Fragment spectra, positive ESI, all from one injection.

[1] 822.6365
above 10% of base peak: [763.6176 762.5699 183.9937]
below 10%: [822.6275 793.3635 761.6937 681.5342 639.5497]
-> Best ion formula, uncertain: C48H89NO7P+. This scan alone may not settle the call. Observed at 22.3 min.

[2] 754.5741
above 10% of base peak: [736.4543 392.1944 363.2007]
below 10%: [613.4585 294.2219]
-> Composition C43H81NO7P+; not identified further. This scan alone may not settle the call. Observed at 22.4 min.

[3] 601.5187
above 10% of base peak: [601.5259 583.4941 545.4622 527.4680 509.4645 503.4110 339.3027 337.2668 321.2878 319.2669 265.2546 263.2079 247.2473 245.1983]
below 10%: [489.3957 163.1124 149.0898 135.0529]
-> Best ion formula, uncertain: C39H69O4+. This scan alone may not settle the call. Much of the strong signal is not assigned to this ion. Observed at 22.4 min.

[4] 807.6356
above 10% of base peak: [748.5627 [C42H80NNaO6P+ loss of C3H9N] 624.5695 146.9821 [C2H5NaO4P+]]
below 10%: [807.6382 [C45H89N2NaO6P+ precursor] 625.5750 602.5882 584.5778 184.0737]
-> Tentatively the lipid SM 40:2;O2 (C45H89N2O6P, [M+Na]+). Observed at 22.4 min.

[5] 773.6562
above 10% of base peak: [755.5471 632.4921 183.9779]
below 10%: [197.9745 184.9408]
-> Best ion formula, uncertain: C44H90N2O6P+. This scan alone may not settle the call. Observed at 22.5 min.

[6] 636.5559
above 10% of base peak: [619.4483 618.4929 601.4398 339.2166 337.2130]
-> Best ion formula, uncertain: C39H74NO5+. This scan alone may not settle the call. Much of the strong signal is not assigned to this ion. Observed at 22.5 min.

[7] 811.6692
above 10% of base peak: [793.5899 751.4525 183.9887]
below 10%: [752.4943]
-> Composition C47H92N2O6P+; not identified further. This scan alone may not settle the call. Observed at 22.5 min.

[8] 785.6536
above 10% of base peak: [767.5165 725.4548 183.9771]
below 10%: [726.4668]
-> Best ion formula, uncertain: C45H90N2O6P+. Much of the strong signal is not assigned to this ion. Observed at 22.5 min.

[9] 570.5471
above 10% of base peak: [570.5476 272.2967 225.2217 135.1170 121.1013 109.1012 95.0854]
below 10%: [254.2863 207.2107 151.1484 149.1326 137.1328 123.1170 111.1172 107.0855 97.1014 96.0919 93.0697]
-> Low-mass fragments fit 151.1484 C11H19+, 149.1326 C11H17+, 137.1328 C10H17+, 135.1170 C10H15+, 123.1170 C9H15+, 121.1013 C9H13+, 111.1172 C8H15+, 109.1012 C8H13+, 107.0855 C8H11+, 97.1014 C7H13+, 95.0854 C7H11+, 93.0697 C7H9+. Observed at 22.6 min.

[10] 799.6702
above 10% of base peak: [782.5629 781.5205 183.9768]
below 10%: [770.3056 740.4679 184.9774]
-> Composition C46H92N2O6P+; not identified further. This scan alone may not settle the call. Observed at 22.6 min.

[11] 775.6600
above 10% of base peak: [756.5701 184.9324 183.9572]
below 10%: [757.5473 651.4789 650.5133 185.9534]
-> Best ion formula, uncertain: C44H90N2O6P+. What was isolated is the M+2 isotope of that ion. Observed at 22.7 min.

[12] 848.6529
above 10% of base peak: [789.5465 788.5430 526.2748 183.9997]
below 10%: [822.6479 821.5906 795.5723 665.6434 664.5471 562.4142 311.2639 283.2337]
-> Composition C50H91NO7P+; not identified further. This scan alone may not settle the call. Much of the strong signal is not assigned to this ion. Observed at 22.8 min.

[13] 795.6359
above 10% of base peak: [736.5631 [C41H80NNaO6P+ loss of C3H9N] 613.5743 612.5699 184.0738 146.9822 [C2H5NaO4P+]]
below 10%: [795.6371 [C44H89N2NaO6P+ precursor] 737.5666 590.5897 572.5772]
-> C44H89N2NaO6P+; most likely C44H89N2O6P as [M+Na]+. No structure assigned. Observed at 22.8 min.

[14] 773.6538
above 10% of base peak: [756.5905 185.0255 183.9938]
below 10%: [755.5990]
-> Composition C44H90N2O6P+; not identified further. This scan alone may not settle the call. Observed at 22.8 min.

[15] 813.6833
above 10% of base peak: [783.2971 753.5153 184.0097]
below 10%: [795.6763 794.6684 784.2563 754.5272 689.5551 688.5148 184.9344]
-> Best ion formula, uncertain: C47H94N2O6P+. This scan alone may not settle the call. Observed at 22.8 min.

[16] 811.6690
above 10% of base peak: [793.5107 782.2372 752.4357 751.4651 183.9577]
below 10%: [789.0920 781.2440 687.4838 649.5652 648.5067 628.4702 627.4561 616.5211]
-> Best ion formula, uncertain: C47H92N2O6P+. This scan alone may not settle the call. Much of the strong signal is not assigned to this ion. Observed at 22.9 min.

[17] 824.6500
above 10% of base peak: [765.5575 764.5595 184.0364 [C4H11NO5P+]]
below 10%: [824.6400 763.6540 538.3763]
-> C48H91NO7P+; most likely C48H90NO7P as [M+H]+. No structure assigned. This scan alone may not settle the call. Observed at 23.0 min.

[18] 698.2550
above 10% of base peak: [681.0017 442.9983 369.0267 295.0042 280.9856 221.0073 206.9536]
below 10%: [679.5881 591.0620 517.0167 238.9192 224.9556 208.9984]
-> Likely siloxane background ion. This scan alone may not settle the call. Observed at 23.0 min.

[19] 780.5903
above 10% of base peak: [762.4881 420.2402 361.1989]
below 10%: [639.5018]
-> Composition C45H83NO7P+; not identified further. This scan alone may not settle the call. Observed at 23.0 min.

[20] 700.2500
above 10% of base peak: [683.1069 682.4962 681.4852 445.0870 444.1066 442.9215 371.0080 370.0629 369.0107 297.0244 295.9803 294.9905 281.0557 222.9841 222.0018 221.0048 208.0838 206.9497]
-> Likely siloxane background ion. This scan alone may not settle the call. Observed at 23.0 min.

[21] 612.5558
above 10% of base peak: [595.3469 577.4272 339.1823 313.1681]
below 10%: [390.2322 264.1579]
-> Best ion formula, uncertain: C37H74NO5+. Much of the strong signal is not assigned to this ion. Observed at 23.2 min.

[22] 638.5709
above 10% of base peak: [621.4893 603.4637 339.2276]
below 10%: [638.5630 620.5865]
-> Best ion formula, uncertain: C39H76NO5+. This scan alone may not settle the call. Much of the strong signal is not assigned to this ion. Observed at 23.3 min.

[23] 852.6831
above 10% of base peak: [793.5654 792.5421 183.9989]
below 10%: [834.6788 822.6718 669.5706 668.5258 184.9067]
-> Best ion formula, uncertain: C50H95NO7P+. This scan alone may not settle the call. Much of the strong signal is not assigned to this ion. Observed at 23.4 min.

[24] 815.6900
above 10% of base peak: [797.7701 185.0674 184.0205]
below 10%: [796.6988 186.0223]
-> Best ion formula, uncertain: C47H94N2O6P+. What was isolated is the M+2 isotope of that ion. Observed at 23.5 min.

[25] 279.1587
above 10% of base peak: [149.0234 [C8H5O3+ loss of C8H18O]]
-> C16H23O4+; most likely C16H22O4 as [M+H]+. No structure assigned. Class: Benzene and substituted derivatives. Observed at 23.6 min.
Structure candidates for C16H22O4 [M+H]+, most likely first: Dibutyl phthalate, CCCCOC(=O)c1ccccc1C(=O)OCCCC 0.27; Diisobutyl phthalate, CC(C)COC(=O)c1ccccc1C(=O)OCC(C)C 0.06; Octyl hydrogen phthalate, CCCCCCCCOC(=O)c1ccccc1C(=O)O 0.06; other 0.61

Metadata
Sample origin: Homo sapiens
Mass spectrometer: LTQ Velos ETD
Sample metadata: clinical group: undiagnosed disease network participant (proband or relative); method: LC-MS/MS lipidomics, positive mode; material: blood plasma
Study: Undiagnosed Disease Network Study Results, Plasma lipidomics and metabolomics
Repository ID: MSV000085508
